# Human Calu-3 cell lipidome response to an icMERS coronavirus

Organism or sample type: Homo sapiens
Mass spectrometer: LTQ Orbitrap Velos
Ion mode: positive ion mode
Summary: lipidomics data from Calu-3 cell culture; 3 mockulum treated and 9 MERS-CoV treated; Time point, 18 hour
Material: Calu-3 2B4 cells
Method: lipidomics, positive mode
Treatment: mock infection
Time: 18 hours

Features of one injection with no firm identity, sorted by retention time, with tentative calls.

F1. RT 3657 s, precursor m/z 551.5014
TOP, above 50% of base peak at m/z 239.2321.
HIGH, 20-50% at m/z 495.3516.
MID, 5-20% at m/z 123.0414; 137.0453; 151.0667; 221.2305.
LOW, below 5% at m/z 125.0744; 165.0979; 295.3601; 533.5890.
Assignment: Tentative composition C35H67O4+. A better scan would help confirm this. Some main peaks are unassigned, so the spectrum may be mixed.

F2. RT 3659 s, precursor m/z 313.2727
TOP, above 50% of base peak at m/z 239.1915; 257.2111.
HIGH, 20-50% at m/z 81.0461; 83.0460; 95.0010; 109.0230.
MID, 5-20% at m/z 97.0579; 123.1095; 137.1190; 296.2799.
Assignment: Tentative composition C19H37O3+. Some main peaks are unassigned, so the spectrum may be mixed.

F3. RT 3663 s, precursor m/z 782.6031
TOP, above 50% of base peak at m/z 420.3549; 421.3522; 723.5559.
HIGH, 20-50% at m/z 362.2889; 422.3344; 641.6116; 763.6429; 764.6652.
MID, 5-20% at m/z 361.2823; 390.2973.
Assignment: Tentative composition C45H85NO7P+. A better scan would help confirm this.

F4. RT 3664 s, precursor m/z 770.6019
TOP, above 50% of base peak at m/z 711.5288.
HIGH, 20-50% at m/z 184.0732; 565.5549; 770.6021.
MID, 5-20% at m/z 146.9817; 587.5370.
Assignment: Tentative composition C42H86NNaO7P+. Class: Glycerophospholipids.
Assigned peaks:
m/z 146.9817 C2H5NaO4P+
m/z 565.5549 C37H73O3+
m/z 711.5288 C39H77NaO7P+ (loss of C3H9N)
m/z 770.6021 C42H86NNaO7P+ (precursor)

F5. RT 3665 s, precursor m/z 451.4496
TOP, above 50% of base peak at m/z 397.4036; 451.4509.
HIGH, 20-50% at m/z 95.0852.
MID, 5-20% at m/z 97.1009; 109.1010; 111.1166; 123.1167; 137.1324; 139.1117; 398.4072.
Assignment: Ranked ion formulas (unconfirmed): C30H59O2+ 0.87. Under C30H59O2+: fragment formulas: 397.4036 C26H53O2+, 139.1117 C9H15O+, 137.1324 C10H17+, 123.1167 C9H15+, 111.1166 C8H15+, 109.1010 C8H13+, 97.1009 C7H13+, 95.0852 C7H11+.

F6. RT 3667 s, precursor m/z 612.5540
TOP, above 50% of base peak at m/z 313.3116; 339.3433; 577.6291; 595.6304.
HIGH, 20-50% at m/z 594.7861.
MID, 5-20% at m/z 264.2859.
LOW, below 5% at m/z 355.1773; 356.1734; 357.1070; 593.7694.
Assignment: Tentative composition C37H74NO5+. A better scan would help confirm this. Some main peaks are unassigned, so the spectrum may be mixed.

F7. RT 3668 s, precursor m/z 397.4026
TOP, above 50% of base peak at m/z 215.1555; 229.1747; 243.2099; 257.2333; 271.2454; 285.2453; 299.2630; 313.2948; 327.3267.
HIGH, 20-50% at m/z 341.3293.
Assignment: Tentative composition C26H53O2+. Some main peaks are unassigned, so the spectrum may be mixed.

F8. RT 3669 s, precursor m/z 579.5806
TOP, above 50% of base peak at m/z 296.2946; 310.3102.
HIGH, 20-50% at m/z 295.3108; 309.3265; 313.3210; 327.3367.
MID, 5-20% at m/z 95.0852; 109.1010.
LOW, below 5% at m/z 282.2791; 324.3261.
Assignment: [M+H]+ of C37H74N2O2; probably N-[2-(heptadecanoylamino)ethyl]octadecanamide, CCCCCCCCCCCCCCCCCC(=O)NCCNC(=O)CCCCCCCCCCCCCCCC or a near isomer. Class: Fatty Acyls.
Assigned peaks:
m/z 95.0852 C7H11+
m/z 109.1010 C8H13+
m/z 282.2791 C18H36NO+
m/z 295.3108 C19H39N2+
m/z 296.2946 C19H38NO+
m/z 309.3265 C20H41N2+
m/z 310.3102 C20H40NO+
m/z 313.3210 C19H41N2O+
m/z 327.3367 C20H43N2O+
Candidates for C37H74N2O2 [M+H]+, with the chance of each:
74% N-[2-(heptadecanoylamino)ethyl]octadecanamide, CCCCCCCCCCCCCCCCCC(=O)NCCNC(=O)CCCCCCCCCCCCCCCC
26% other

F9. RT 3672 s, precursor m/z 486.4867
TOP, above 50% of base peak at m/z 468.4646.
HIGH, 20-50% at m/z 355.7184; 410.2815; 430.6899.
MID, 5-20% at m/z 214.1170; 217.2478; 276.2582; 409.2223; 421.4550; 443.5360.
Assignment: Tentative composition C30H64NO3+. A better scan would help confirm this. Some main peaks are unassigned, so the spectrum may be mixed.

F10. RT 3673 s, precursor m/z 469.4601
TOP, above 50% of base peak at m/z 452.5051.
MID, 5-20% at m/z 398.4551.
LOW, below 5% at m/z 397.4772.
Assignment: Tentative composition C30H61O3+. A better scan would help confirm this. Some main peaks are unassigned, so the spectrum may be mixed.

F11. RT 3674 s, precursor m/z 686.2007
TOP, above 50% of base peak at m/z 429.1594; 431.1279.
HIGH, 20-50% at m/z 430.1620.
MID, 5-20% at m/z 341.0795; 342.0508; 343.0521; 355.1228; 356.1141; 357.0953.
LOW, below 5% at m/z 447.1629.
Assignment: Likely siloxane background ion. A better scan would help confirm this.

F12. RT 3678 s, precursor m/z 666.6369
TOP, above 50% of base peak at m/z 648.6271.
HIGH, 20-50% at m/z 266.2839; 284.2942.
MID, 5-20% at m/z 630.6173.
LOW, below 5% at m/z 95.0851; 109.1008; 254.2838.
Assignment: Tentatively the lipid Cer 42:1;O3 (C42H83NO4, [M+H]+).
Assigned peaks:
m/z 266.2839 C18H36N+
m/z 284.2942 C18H38NO+
m/z 630.6173 C42H80NO2+ (loss of 2 H2O)
m/z 648.6271 C42H82NO3+ (loss of H2O)

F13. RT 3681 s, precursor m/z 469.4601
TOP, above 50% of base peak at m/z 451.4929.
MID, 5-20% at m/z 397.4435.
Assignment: Tentative composition C30H61O3+. A better scan would help confirm this. Some main peaks are unassigned, so the spectrum may be mixed.

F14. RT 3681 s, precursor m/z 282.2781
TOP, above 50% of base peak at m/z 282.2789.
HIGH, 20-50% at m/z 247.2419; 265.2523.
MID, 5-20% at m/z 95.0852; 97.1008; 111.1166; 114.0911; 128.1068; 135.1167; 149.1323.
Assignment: Tentatively the lipid FA 18:1 amide (C18H35NO, [M+H]+).
Assigned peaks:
m/z 95.0852 C7H11+
m/z 97.1008 C7H13+
m/z 111.1166 C8H15+
m/z 114.0911 C6H12NO+
m/z 128.1068 C7H14NO+
m/z 135.1167 C10H15+
m/z 149.1323 C11H17+
m/z 247.2419 C18H31+ (loss of H2O + NH3)
m/z 265.2523 C18H33O+ (loss of NH3)
m/z 282.2789 C18H36NO+ (precursor)

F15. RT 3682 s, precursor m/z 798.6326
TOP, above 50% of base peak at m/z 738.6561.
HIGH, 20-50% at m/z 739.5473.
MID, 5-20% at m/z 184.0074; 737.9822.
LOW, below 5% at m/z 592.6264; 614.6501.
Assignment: Tentative composition C46H89NO7P+. A better scan would help confirm this.

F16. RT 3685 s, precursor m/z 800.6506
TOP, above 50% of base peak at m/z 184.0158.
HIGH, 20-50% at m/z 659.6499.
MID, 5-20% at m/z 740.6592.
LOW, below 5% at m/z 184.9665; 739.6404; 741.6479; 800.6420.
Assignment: Probably PC O-38:2, C46H90NO7P, as [M+H]+. A better scan would help confirm this.
Assigned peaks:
m/z 184.0158 C7H7NO3P+

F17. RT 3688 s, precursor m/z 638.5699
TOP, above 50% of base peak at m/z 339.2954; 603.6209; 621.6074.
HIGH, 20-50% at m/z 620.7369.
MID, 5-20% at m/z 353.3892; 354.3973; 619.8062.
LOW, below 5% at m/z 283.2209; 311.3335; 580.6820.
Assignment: Tentative composition C39H76NO5+. Some main peaks are unassigned, so the spectrum may be mixed.

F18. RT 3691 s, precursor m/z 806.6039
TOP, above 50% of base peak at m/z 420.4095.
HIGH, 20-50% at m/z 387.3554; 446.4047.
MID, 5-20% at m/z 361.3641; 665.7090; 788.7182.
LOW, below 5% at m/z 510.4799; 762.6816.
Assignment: Ion formula C47H85NO7P+; adduct and structure open. A better scan would help confirm this. Some main peaks are unassigned, so the spectrum may be mixed.

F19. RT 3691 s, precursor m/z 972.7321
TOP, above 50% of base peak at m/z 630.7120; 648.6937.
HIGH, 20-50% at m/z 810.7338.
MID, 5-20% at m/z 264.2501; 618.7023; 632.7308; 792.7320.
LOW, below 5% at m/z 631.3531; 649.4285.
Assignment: Ion formula C54H102NO13+; adduct and structure open. A better scan would help confirm this.

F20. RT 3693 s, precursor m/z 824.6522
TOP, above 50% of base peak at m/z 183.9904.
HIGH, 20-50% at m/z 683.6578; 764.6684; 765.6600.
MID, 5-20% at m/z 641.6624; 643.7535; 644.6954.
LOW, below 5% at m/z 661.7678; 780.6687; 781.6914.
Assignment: Tentative composition C48H91NO7P+. A better scan would help confirm this.

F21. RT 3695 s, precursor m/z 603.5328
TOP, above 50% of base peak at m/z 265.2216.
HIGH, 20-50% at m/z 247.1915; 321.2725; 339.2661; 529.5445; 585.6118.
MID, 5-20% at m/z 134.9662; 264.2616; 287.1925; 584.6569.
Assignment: Tentative composition C39H71O4+. Some main peaks are unassigned, so the spectrum may be mixed.

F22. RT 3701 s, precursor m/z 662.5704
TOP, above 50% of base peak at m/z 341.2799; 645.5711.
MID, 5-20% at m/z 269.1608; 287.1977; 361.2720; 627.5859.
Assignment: Tentative composition C41H76NO5+. A better scan would help confirm this. Some main peaks are unassigned, so the spectrum may be mixed.

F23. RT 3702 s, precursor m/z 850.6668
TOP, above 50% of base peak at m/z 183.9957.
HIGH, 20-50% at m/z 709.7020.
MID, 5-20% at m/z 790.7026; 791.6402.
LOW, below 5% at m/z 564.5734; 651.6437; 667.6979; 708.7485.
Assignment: Tentative composition C50H93NO7P+. A better scan would help confirm this.

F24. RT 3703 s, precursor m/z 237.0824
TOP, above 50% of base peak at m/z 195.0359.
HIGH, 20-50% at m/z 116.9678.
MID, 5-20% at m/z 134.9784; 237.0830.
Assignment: Probably not a sample metabolite as such: calcium adduct ion, CaC8H21O3S+.

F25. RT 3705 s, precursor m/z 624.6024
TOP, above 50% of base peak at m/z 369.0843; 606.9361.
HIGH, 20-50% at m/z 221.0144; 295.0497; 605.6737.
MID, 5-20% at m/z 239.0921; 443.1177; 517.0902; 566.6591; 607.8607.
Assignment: Likely siloxane background ion. A better scan would help confirm this.

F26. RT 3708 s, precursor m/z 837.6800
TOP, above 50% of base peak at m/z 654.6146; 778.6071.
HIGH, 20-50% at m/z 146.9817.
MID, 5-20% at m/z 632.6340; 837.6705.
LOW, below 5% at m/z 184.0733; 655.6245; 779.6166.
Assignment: Probably SM 42:1;O2, C47H95N2O6P, as [M+Na]+.
Assigned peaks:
m/z 146.9817 C2H5NaO4P+
m/z 632.6340 C42H82NO2+
m/z 654.6146 C42H81NNaO2+
m/z 778.6071 C44H86NNaO6P+ (loss of C3H9N)

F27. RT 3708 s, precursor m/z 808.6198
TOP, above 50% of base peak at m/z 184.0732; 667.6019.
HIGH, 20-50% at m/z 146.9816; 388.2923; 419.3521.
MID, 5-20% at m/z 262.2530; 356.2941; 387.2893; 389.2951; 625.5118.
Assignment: Tentative composition C47H87NO7P+.
Assigned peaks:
m/z 184.0732 C5H15NO4P+
m/z 262.2530 C18H32N+
m/z 356.2941 C24H38NO+
m/z 387.2893 C25H39O3+
m/z 419.3521 C27H47O3+
m/z 667.6019 C45H79O3+

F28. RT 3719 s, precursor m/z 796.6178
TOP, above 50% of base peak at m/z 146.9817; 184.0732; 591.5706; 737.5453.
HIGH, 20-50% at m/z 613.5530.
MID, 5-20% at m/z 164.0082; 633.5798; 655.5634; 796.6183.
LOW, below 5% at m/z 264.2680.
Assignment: Tentative composition C44H88NNaO7P+. Class: Glycerophospholipids.
Assigned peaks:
m/z 146.9817 C2H5NaO4P+
m/z 164.0082 C2H8NNaO4P+
m/z 737.5453 C41H79NaO7P+ (loss of C3H9N)
m/z 796.6183 C44H88NNaO7P+ (precursor)

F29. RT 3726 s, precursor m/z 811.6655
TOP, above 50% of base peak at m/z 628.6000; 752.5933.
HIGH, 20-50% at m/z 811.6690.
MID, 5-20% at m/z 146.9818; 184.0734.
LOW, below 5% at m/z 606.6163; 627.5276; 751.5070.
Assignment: Probably SM 40:0;O2, C45H93N2O6P, as [M+Na]+.
Assigned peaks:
m/z 146.9818 C2H5NaO4P+
m/z 752.5933 C42H84NNaO6P+ (loss of C3H9N)
m/z 811.6690 C45H93N2NaO6P+ (precursor)

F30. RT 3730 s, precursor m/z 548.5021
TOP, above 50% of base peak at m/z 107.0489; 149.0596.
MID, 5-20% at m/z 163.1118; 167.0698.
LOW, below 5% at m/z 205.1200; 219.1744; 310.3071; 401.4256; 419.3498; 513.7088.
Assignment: [M+NH4]+ of C35H62O3; probably Irganox 1076, CCCCCCCCCCCCCCCCCCOC(=O)CCc1cc(C(C)(C)C)c(O)c(C(C)(C)C)c1 or a near isomer.
Assigned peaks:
m/z 107.0489 C7H7O+
m/z 149.0596 C9H9O2+
m/z 163.1118 C11H15O+
m/z 167.0698 C9H11O3+
m/z 219.1744 C15H23O+
Candidates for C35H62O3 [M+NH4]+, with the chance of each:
81% Irganox 1076, CCCCCCCCCCCCCCCCCCOC(=O)CCc1cc(C(C)(C)C)c(O)c(C(C)(C)C)c1
19% other

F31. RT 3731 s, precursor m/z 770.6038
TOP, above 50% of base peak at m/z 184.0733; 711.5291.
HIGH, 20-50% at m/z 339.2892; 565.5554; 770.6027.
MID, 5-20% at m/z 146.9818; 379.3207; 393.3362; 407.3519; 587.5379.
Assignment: Tentative composition C42H86NNaO7P+.
Assigned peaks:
m/z 146.9818 C2H5NaO4P+
m/z 339.2892 C21H39O3+
m/z 379.3207 C24H43O3+
m/z 393.3362 C25H45O3+
m/z 407.3519 C26H47O3+
m/z 565.5554 C37H73O3+
m/z 711.5291 C39H77NaO7P+ (loss of C3H9N)
m/z 770.6027 C42H86NNaO7P+ (precursor)

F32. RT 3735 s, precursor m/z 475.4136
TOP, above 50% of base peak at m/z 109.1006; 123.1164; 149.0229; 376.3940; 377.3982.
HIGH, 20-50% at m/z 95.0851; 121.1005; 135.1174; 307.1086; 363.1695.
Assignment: Tentative composition C31H55O3+. A better scan would help confirm this.

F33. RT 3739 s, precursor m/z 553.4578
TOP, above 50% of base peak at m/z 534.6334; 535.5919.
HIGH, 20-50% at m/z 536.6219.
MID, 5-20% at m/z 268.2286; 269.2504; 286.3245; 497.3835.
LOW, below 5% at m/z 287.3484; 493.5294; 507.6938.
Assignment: Tentative composition C35H62NaO3+. Another ion of the same compound would help confirm this.

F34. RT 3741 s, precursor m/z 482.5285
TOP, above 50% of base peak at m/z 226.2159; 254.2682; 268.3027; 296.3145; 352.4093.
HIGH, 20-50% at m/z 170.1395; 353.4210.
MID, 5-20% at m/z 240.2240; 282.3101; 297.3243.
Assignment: Ion formula C32H68NO+; adduct and structure open. A better scan would help confirm this. Some main peaks are unassigned, so the spectrum may be mixed.
